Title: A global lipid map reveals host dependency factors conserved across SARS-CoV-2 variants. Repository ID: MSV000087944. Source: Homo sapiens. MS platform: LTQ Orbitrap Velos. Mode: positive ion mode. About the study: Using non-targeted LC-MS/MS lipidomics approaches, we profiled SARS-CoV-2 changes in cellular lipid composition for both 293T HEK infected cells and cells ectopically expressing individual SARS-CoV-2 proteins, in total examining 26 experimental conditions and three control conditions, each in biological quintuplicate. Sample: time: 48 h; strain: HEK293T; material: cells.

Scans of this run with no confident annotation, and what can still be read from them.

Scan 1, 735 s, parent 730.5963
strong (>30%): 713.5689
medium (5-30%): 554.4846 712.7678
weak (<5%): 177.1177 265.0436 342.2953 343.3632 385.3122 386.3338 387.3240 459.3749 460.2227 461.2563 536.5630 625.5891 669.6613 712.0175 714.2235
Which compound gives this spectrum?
Best ion formula, uncertain: C38H82NO11+. What was isolated is the M+2 isotope of that ion.

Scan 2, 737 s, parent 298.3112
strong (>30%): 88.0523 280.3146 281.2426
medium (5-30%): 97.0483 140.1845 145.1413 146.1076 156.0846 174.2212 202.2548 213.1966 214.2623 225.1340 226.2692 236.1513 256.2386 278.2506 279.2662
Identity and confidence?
Best ion formula, uncertain: C19H40NO+. Much of the strong signal is not assigned to this ion.

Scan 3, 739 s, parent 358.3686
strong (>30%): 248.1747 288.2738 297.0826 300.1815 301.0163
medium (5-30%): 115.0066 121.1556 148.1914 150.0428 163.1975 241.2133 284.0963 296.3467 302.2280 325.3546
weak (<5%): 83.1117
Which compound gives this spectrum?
Best ion formula, uncertain: C22H48NO2+. Much of the strong signal is not assigned to this ion.

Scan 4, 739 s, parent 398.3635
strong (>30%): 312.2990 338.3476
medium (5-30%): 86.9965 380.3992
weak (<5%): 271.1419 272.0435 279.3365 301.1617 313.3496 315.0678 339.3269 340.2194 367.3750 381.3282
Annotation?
Best ion formula, uncertain: C24H48NO3+. This scan alone may not settle the call. Much of the strong signal is not assigned to this ion.

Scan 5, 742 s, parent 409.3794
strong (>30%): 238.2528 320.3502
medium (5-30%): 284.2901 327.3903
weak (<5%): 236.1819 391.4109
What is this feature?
Best ion formula, uncertain: C25H49N2O2+. This scan alone may not settle the call.

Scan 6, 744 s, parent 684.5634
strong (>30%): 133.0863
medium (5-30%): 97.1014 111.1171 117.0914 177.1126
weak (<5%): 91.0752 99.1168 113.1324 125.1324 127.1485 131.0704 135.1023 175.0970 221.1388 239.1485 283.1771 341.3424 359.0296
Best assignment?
Tentatively CCCCCCCCCCCCCCCCCCOCCOCCOCCOCCOCCOCCOCCOCCOCCO or a related isomer (C36H74O10, [M+NH4]+). Likely class: Organooxygen compounds.
Assigned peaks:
  97.1014 C7H13+
  111.1171 C8H15+
  117.0914 C6H13O2+
  131.0704 C6H11O3+
Candidates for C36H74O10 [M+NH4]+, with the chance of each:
  CCCCCCCCCCCCCCCCCCOCCOCCOCCOCCOCCOCCOCCOCCOCCO 0.61
  not listed 0.39

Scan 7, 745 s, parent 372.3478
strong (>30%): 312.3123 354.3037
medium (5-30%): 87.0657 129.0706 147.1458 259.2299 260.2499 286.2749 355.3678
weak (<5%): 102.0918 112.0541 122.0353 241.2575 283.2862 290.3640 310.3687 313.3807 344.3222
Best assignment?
Best ion formula, uncertain: C22H46NO3+. Much of the strong signal is not assigned to this ion.

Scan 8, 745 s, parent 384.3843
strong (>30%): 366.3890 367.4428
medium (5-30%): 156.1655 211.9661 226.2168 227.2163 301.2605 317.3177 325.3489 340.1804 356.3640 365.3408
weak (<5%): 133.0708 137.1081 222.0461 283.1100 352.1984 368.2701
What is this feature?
Best ion formula, uncertain: C24H50NO2+. Much of the strong signal is not assigned to this ion.

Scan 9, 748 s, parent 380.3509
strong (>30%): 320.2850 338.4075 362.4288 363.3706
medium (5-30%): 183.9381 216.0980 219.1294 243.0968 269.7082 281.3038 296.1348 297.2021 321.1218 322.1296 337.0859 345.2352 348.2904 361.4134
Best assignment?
Best ion formula, uncertain: C22H47NNaO2+. Another ion of the same compound would help confirm this. Much of the strong signal is not assigned to this ion.

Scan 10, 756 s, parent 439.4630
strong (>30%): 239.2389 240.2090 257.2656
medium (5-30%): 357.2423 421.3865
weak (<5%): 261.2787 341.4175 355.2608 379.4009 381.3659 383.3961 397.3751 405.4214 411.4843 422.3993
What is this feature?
Best ion formula, uncertain: C28H59N2O+. This scan alone may not settle the call. Much of the strong signal is not assigned to this ion.

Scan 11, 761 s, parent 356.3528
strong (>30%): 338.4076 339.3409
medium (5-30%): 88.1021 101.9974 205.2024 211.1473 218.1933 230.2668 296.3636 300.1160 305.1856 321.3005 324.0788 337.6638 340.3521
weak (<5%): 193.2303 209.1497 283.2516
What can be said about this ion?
Best ion formula, uncertain: C22H46NO2+. Much of the strong signal is not assigned to this ion.

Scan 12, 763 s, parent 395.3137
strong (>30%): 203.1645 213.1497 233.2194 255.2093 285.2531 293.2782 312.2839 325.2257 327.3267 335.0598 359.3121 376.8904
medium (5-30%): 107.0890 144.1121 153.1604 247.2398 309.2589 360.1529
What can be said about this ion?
Best ion formula, uncertain: C22H44NaO4+. Another ion of the same compound would help confirm this.

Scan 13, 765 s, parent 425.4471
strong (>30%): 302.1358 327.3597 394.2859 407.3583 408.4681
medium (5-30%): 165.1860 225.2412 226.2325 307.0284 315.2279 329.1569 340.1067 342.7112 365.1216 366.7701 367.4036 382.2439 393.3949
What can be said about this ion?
Best ion formula, uncertain: C27H57N2O+. This scan alone may not settle the call. Much of the strong signal is not assigned to this ion.

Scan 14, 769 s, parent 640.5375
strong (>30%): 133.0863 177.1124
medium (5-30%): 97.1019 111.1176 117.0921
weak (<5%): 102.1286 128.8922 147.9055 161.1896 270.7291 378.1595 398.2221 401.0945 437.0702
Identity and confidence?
Tentatively CCCCCCCCCCCCCCCCCCOCCOCCOCCOCCOCCOCCOCCOCCO or a related isomer (C34H70O9, [M+NH4]+). Likely class: Organooxygen compounds.
Assigned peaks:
  97.1019 C7H13+
  111.1176 C8H15+
  117.0921 C6H13O2+
Candidates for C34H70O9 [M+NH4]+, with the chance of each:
  CCCCCCCCCCCCCCCCCCOCCOCCOCCOCCOCCOCCOCCOCCO 0.67
  not listed 0.33

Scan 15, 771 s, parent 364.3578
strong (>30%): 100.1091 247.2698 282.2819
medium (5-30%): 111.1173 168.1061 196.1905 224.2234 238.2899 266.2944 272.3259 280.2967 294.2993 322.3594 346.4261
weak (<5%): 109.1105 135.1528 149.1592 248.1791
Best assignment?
Best ion formula, uncertain: C24H46NO+. Much of the strong signal is not assigned to this ion.

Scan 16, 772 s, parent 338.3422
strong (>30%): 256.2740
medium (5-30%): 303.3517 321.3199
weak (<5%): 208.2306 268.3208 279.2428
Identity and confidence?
Best ion formula, uncertain: C22H44NO+.

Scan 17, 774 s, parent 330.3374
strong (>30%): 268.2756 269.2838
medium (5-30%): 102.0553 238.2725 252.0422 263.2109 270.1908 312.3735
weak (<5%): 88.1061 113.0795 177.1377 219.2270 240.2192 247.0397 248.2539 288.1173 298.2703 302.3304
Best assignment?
Ion formula C20H44NO2+; adduct and structure open. This scan alone may not settle the call.

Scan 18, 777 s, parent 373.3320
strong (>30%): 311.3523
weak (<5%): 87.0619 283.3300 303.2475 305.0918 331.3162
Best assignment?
Best ion formula, uncertain: C22H45O4+. This scan alone may not settle the call. Much of the strong signal is not assigned to this ion.

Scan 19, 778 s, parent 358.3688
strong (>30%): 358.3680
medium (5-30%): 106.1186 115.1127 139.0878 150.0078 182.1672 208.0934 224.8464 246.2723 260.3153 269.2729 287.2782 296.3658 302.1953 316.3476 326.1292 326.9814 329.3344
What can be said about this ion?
Best ion formula, uncertain: C22H48NO2+.

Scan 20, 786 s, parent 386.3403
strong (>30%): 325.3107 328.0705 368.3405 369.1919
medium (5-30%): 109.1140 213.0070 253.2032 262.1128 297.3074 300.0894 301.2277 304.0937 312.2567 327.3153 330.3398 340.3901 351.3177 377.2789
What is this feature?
Best ion formula, uncertain: C24H45NNaO+. Another ion of the same compound would help confirm this. Much of the strong signal is not assigned to this ion.

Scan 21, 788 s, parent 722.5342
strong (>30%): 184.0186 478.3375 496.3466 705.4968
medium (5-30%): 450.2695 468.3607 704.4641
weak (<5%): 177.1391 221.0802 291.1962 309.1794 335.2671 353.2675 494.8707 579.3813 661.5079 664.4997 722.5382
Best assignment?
Best ion formula, uncertain: C38H77NO9P+. This scan alone may not settle the call.

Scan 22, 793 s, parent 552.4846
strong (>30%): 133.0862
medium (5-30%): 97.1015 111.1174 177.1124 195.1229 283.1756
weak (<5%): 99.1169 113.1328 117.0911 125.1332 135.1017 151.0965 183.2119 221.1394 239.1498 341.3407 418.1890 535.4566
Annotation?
Tentatively CCCCCCCCCCCCCCCCCCOCCOCCOCCOCCOCCOCCO or a related isomer (C30H62O7, [M+NH4]+).
Assigned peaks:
  97.1015 C7H13+
  111.1174 C8H15+
  195.1229 C8H19O5+
  239.1498 C10H23O6+
  283.1756 C12H27O7+
Candidates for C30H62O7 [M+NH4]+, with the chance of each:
  CCCCCCCCCCCCCCCCCCOCCOCCOCCOCCOCCOCCO 0.56
  not listed 0.44

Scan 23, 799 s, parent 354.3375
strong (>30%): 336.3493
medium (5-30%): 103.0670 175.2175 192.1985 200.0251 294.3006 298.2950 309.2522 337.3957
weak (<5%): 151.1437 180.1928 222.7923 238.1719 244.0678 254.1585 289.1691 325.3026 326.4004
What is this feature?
Best ion formula, uncertain: C22H44NO2+. Much of the strong signal is not assigned to this ion.

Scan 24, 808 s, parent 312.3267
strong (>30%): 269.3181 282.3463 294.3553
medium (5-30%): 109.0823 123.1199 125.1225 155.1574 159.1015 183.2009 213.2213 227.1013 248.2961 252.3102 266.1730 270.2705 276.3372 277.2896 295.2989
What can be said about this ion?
Best ion formula, uncertain: C20H42NO+. Much of the strong signal is not assigned to this ion.

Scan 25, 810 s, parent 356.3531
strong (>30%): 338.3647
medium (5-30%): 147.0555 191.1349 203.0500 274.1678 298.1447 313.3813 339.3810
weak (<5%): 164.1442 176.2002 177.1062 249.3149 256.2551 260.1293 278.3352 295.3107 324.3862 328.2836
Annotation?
Best ion formula, uncertain: C22H46NO2+. Much of the strong signal is not assigned to this ion.
